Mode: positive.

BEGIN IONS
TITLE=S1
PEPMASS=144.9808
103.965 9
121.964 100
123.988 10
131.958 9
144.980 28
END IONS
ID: Likely inorganic or metal-containing ion. RT = 542 s

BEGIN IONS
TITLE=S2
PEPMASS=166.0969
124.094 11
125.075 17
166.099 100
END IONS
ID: Ion formula probably C8H12N3O+. A better scan would help confirm this. RT = 543 s

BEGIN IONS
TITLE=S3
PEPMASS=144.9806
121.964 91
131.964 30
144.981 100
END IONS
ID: Reads as iron adduct ion (FeC3H7NO2+). A better scan would help confirm this. RT = 545 s

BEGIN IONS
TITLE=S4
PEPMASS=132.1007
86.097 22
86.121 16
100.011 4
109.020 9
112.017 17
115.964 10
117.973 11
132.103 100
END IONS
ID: Ion formula probably C6H14NO2+. A better scan would help confirm this. RT = 546 s

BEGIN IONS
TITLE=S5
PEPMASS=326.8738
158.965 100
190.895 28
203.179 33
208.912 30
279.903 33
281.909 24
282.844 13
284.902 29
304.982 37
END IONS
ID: Reads as salt cluster ion (C2H4O4Cl2F3Na3K+). A better scan would help confirm this. RT = 546 s

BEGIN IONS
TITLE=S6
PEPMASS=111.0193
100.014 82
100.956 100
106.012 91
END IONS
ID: Ion formula probably C2H8O3P+. A better scan would help confirm this. RT = 554 s

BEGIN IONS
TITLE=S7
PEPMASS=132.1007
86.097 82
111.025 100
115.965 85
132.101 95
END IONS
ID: Ion formula probably C6H14NO2+. RT = 558 s

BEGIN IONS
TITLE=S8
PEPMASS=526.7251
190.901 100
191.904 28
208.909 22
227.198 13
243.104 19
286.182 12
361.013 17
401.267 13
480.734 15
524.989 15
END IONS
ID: Likely inorganic or metal-containing ion. A better scan would help confirm this. RT = 558 s

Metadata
Source: Homo sapiens
Instrument: maXis
Preparation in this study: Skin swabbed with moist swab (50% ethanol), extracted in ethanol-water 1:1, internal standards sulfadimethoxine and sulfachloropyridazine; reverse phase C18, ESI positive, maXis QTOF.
Clinical group: healthy
Method: C18 reverse phase, ESI positive, maXis
Extract: ethanol-water 1:1
Material: facial skin swab
Title: Shiseido skin samples
